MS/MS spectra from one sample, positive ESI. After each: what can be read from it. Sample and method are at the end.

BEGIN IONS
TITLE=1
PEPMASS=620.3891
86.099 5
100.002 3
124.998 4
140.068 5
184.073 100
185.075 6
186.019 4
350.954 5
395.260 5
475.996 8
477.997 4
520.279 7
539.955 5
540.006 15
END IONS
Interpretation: C31H59NO9P+; most likely C31H58NO9P as [M+H]+. No structure assigned. (p = 0.88). Observed at 7.1 min.

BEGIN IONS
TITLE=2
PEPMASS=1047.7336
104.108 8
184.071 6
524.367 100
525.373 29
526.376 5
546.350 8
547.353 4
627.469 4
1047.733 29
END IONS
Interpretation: The ion is C52H109N2O14P2+. Some main peaks are unassigned, so the spectrum may be mixed. Observed at 7.2 min.

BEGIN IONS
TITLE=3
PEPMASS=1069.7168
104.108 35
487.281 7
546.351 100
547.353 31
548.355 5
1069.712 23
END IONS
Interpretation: The ion is C52H108N2NaO14P2+. Some main peaks are unassigned, so the spectrum may be mixed. Observed at 7.2 min.

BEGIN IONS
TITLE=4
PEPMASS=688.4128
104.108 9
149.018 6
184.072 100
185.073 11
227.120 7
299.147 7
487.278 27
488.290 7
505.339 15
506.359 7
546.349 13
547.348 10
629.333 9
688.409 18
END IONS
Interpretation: Tentative composition C33H64NNaO10P+. This ion alone may not settle the call. (p = 0.90). Observed at 7.3 min.
Fragment ions: 104.108 C5H14NO+; 487.278 C23H45NaO7P+

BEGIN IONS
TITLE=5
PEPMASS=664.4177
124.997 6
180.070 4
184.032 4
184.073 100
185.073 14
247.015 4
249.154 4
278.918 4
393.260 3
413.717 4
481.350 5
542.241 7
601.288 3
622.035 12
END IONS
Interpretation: C33H63NO10P+; most likely C33H62NO10P as [M+H]+. No structure assigned. A better scan would help confirm this. (p = 0.72). Observed at 7.5 min.
Fragment ions: 481.350 C28H49O6+

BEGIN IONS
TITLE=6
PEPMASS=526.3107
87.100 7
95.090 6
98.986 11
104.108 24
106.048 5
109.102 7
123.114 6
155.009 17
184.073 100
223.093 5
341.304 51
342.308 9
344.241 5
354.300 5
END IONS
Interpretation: A weak lead: LPS 18:0, C24H48NO9P, [M+H]+. (p = 0.55). Observed at 7.5 min.
Fragment ions: 104.108 C5H14NO+; 109.102 C8H13+; 155.009 C3H8O5P+; 341.304 C21H41O3+; 354.300 C21H40NO3+

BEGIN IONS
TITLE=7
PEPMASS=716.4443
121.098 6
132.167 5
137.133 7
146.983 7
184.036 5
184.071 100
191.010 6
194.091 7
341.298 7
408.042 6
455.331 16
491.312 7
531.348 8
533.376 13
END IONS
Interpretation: Tentative composition C37H67NO10P+. Observed at 7.9 min.

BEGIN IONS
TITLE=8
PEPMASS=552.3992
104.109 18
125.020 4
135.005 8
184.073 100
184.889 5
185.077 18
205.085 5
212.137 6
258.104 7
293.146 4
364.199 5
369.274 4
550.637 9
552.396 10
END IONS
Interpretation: C28H59NO7P+; most likely C28H58NO7P as [M+H]+. No structure assigned. (p = 0.96). Observed at 8.0 min.
Fragment ions: 205.085 C12H13O3+

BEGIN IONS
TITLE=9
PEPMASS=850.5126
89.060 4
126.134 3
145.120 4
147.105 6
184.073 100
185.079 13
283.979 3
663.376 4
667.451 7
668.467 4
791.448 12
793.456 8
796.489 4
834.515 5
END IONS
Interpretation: Tentative composition C46H77NO11P+. A better scan would help confirm this. (p = 0.72). Observed at 8.1 min.
Fragment ions: 791.448 C43H68O11P+ (C3H9N lost); 796.489 C46H71NO8P+ (3 H2O lost)

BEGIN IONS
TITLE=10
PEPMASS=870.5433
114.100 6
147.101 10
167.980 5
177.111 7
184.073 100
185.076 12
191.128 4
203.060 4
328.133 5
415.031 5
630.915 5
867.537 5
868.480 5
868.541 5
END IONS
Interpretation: C46H81NO12P+; most likely C46H80NO12P as [M+H]+. No structure assigned. (p = 0.70). Observed at 8.1 min.
Fragment ions: 147.101 C7H15O3+; 191.128 C9H19O4+

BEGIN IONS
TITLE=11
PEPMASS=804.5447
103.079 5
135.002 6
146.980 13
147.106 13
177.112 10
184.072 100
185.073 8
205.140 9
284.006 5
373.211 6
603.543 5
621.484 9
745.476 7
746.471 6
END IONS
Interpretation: C46H79NO8P+; most likely C46H78NO8P as [M+H]+. No structure assigned. (p = 0.74). Observed at 8.2 min.
Fragment ions: 745.476 C43H70O8P+ (C3H9N lost)

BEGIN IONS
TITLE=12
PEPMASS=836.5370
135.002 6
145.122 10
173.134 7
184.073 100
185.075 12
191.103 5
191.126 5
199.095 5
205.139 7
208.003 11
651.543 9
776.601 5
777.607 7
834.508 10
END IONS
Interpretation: Likely the lipid PS 40:6 (C46H78NO10P, [M+H]+). (p = 0.71). Observed at 8.3 min.
Fragment ions: 145.122 C8H17O2+; 173.134 C13H17+

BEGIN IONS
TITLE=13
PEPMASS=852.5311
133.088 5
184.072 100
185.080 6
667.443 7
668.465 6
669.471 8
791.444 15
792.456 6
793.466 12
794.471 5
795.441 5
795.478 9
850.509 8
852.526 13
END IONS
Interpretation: Tentative composition C46H79NO11P+. A better scan would help confirm this. (p = 0.80). Observed at 8.4 min.
Fragment ions: 185.080 C9H13O4+; 793.466 C43H70O11P+ (C3H9N lost); 795.478 C43H72O11P+ (C3H7N lost)

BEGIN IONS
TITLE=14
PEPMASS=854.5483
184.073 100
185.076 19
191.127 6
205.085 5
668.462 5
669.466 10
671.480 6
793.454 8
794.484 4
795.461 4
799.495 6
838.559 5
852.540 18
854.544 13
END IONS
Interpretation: Tentative composition C46H81NO11P+. (p = 0.58). Observed at 8.4 min.
Fragment ions: 191.127 C9H19O4+; 205.085 C12H13O3+; 669.466 C34H70O10P+; 671.480 C41H68O5P+

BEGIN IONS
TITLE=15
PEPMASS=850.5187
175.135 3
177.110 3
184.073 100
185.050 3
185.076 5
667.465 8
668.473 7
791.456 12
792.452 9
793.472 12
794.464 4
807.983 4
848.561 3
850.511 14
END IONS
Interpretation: A weak lead: PC 38:8;O3, C46H76NO11P, [M+H]+. (p = 0.59). Observed at 8.4 min.
Fragment ions: 791.456 C43H68O11P+ (C3H9N lost); 793.472 C43H70O11P+ (C3H7N lost); 794.464 C42H69NO11P+ (C4H8 lost)

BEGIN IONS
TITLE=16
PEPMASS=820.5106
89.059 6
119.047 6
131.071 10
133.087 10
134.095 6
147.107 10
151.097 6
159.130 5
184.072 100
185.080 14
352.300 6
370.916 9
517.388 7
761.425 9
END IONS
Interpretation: Tentative composition C43H76NNaO10P+. This ion alone may not settle the call. (p = 0.59). Observed at 8.5 min.
Fragment ions: 119.047 C6H8NaO+; 131.071 C6H11O3+; 134.095 C7H13NNa+; 151.097 C6H15O4+

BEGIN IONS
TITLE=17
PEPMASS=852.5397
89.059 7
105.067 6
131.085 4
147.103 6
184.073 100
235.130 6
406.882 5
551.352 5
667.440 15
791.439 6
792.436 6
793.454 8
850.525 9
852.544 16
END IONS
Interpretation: Tentative composition C46H79NO11P+. A better scan would help confirm this. (p = 0.73). Observed at 8.5 min.
Fragment ions: 131.085 C10H11+; 147.103 C7H15O3+; 551.352 C31H52O6P+; 852.544 precursor

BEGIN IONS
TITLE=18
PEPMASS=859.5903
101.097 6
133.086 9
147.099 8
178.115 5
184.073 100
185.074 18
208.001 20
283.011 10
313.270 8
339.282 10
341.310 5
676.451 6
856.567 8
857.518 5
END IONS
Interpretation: Tentative composition C49H84N2O8P+. (p = 0.64). Observed at 8.5 min.
Fragment ions: 101.097 C6H13O+; 208.001 C5H7NO6P+; 283.011 C10H8N2O6P+
Chance of each structure for C49H80NO8P [M+NH4]+: CCC=CCC=CCC=CCC=CCC=CCCCC(=O)NCCOP(=O)(O)OCC(O)COC(=O)CCCCCCCC=CCC=CCC=CCC=CCCCCC (5%); CCC=CCC=CCC=CCC=CCC=CCC=CCC=CCCCC(=O)NCCOP(=O)(O)OCC(O)COC(=O)CCCCCCCC=CCC=CCCCCC (4%); CCC=CCC=CCC=CCC=CCC=CCCCCCC(=O)OCC(O)COP(=O)(O)OCCNC(=O)CCCCCC=CCC=CCC=CCC=CCCCCC (3%); not listed (88%)

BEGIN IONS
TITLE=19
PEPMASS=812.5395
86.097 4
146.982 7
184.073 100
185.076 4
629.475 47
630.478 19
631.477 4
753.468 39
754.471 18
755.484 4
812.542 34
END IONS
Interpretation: Tentative composition C42H80NNaO10P+. (p = 0.62). Observed at 8.7 min.
Fragment ions: 146.982 C2H5NaO4P+; 753.468 C39H71NaO10P+ (C3H9N lost); 755.484 C39H73NaO10P+ (C3H7N lost); 812.542 precursor

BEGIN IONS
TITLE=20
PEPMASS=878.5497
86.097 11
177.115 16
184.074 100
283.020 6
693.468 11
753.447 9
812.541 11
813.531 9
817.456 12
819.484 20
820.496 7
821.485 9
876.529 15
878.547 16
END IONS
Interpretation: Tentative composition C48H81NO11P+. (p = 0.80). Observed at 8.7 min.
Fragment ions: 86.097 C5H12N+; 177.115 C11H15NO+•; 283.020 C8H12O9P+; 693.468 C36H70O10P+; 812.541 C44H79NO10P+ (C4H2O lost); 813.531 C44H78O11P+ (C4H3N lost); 819.484 C45H72O11P+ (C3H9N lost); 878.547 precursor

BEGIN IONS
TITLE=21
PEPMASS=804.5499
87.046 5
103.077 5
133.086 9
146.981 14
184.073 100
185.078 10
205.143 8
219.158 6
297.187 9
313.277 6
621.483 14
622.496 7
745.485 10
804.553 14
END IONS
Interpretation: Likely the lipid PC 38:7 (C46H78NO8P, [M+H]+). (p = 0.83). Observed at 8.8 min.
Fragment ions: 205.143 C10H21O4+; 297.187 C20H25O2+; 745.485 C43H70O8P+ (C3H9N lost); 804.553 precursor

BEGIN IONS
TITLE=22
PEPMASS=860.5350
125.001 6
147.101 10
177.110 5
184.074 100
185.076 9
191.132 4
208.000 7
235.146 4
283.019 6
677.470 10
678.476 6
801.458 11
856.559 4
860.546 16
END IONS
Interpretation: C48H79NO10P+; most likely C48H78NO10P as [M+H]+. No structure assigned. (p = 0.74). Observed at 8.9 min.
Fragment ions: 147.101 C7H15O3+; 208.000 C5H7NO6P+; 677.470 C43H66O4P+; 860.546 precursor

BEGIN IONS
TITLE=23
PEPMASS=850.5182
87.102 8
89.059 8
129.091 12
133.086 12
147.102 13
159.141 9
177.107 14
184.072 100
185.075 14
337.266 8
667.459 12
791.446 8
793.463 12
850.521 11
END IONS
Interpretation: Tentative composition C46H77NO11P+. Observed at 8.9 min.

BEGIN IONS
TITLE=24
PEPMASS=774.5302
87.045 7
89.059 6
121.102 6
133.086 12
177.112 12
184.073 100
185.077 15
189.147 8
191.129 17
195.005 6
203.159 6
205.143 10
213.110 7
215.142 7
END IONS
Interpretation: A weak lead: PS 35:2, C41H76NO10P, [M+H]+. A better scan would help confirm this. (p = 0.50). Observed at 8.9 min.
Fragment ions: 87.045 C4H7O2+; 121.102 C9H13+; 189.147 C10H21O3+; 191.129 C9H19O4+; 195.005 C5H8O6P+; 205.143 C10H21O4+; 215.142 C15H19O+

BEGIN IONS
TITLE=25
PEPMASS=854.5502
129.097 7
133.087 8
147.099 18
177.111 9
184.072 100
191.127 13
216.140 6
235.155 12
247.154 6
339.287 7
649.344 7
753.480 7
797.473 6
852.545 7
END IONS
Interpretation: C46H81NO11P+; most likely C46H80NO11P as [M+H]+. No structure assigned. (p = 0.74). Observed at 9.0 min.
Fragment ions: 191.127 C9H19O4+; 216.140 C14H18NO+; 235.155 C11H23O5+; 247.154 C12H23O5+
Chance of each structure for C46H80NO11P [M+H]+: CCC=CCC(O)C=CC1C2CC(OO2)C1CC=CCCCC(=O)OC(COC(=O)CCCCCCCC=CCCCCCCCC)COP(=O)([O-])OCC[N+](C)(C)C (5%); PC(18:4(6Z,9Z,12Z,15Z)/PGF1alpha), CCC=CCC=CCC=CCC=CCCCCC(=O)OCC(COP(=O)([O-])OCC[N+](C)(C)C)OC(=O)CCCCCCC1C(O)CC(O)C1C=CC(O)CCCCC (4%); not listed (91%)

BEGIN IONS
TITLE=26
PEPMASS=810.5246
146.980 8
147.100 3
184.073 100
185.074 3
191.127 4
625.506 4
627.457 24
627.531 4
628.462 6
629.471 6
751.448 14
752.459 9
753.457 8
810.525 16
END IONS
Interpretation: C44H77NO10P+; most likely C44H76NO10P as [M+H]+. No structure assigned. A better scan would help confirm this. (p = 0.75). Observed at 9.1 min.
Fragment ions: 191.127 C9H19O4+; 810.525 precursor
Chance of each structure: PC(DiMe(9,3)/DiMe(9,3)), CCCc1oc(CCCCCCCCC(=O)OCC(COP(=O)(O)OCC[N+](C)(C)C)OC(=O)CCCCCCCCc2oc(CCC)c(C)c2C)c(C)c1C as [M]+ (16%); CCCCCCCCCCCCCCCC(=O)OCC(COP(=O)(O)OCC[N+](C)(C)C)OC(=O)CCCC=CCC1C=CC(=O)C1=CC1OC1CCCCC as [M+H]+ (9%); CCCCCC(=O)C=CC=CCCCCCCCC(=O)OC(COC(=O)CCCCCCCCc1oc(CCC)c(C)c1C)COP(=O)(O)OCC[N+](C)(C)C as [M+H]+ (6%); CCCCCC=CCC1C=CC(=O)C1=CC1OC1CCCC(=O)OC(COC(=O)CCCCCCCCCCCCCCC)COP(=O)(O)OCC[N+](C)(C)C as [M]+ (6%); CCCCCC(=O)C=CC=CCCCCCCCC(=O)OCC(COP(=O)(O)OCC[N+](C)(C)C)OC(=O)CCCCCCCCc1oc(CCC)c(C)c1C as [M+H]+ (6%); not listed (57%)

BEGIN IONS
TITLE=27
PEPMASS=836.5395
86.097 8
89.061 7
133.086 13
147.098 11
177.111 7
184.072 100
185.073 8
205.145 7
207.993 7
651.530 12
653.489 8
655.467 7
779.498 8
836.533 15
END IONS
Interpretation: Tentative composition C46H79NO10P+. Likely class: Glycerophospholipids. (p = 0.80). Observed at 9.2 min.
Fragment ions: 86.097 C5H12N+; 205.145 C10H21O4+

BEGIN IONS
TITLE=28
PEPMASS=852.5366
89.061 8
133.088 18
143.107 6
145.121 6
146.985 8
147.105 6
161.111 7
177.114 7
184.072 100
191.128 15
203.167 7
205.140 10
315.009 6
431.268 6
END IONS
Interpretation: Tentative composition C46H79NO11P+. Observed at 9.2 min.

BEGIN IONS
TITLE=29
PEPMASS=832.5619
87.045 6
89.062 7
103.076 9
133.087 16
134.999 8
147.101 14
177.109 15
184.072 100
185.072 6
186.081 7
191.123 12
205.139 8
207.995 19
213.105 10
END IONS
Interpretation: Tentative composition C44H83NO11P+. (p = 0.56). Observed at 9.3 min.
Fragment ions: 87.045 C4H7O2+; 103.076 C5H11O2+
Chance of each structure for C44H82NO11P [M+H]+: p-isopgf2-pc, CCCCCCCCCCCCCCCC(=O)OCC(COP(=O)([O-])OCC[N+](C)(C)C)OC(=O)CCCC=CCC1C(O)CC(O)C1C=CC(O)CCCCC (15%); CCCCCCCCCCCCCCCCOCC(COP(=O)([O-])OCC[N+](C)(C)C)OC(=O)CCCC=CCC1C2CC(OO2)C1C=CC(CCCCC)OO (4%); not listed (81%)

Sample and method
Source: Mus musculus
Mass spectrometer: maXis 4G
Study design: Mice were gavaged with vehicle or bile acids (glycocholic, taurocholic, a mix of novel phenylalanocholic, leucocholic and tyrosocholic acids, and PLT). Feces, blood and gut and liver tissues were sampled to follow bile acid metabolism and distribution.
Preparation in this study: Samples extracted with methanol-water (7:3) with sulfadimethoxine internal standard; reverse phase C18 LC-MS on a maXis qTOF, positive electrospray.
Run details: material: blood; extract: methanol-water (7:3); treatment: glycocholic acid gavage
Dataset: Bile acids gavage experiment
